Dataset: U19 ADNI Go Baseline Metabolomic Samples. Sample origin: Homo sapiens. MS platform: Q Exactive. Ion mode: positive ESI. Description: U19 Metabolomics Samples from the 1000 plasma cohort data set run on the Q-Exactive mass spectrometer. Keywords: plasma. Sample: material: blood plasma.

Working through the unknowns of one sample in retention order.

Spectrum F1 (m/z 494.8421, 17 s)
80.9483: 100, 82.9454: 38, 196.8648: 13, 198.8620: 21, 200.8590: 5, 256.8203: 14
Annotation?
Reads as inorganic or metal-containing ion.

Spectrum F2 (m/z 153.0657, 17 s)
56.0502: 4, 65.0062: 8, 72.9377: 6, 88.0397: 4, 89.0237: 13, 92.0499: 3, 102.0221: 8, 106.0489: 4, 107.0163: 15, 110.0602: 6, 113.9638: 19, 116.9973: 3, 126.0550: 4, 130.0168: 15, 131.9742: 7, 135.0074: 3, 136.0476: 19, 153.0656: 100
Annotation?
Ion C7H9N2O2+, likely [M+H]+ of C7H8N2O2; structure open.

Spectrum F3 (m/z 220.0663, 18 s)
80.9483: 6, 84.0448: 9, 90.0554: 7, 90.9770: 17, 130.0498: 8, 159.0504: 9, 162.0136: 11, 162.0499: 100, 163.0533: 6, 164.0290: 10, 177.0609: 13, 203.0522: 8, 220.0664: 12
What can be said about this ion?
Losses from the precursor: HNCO to 177.0609. Low-mass fragments fit 90.0554 C3H8NO2+.
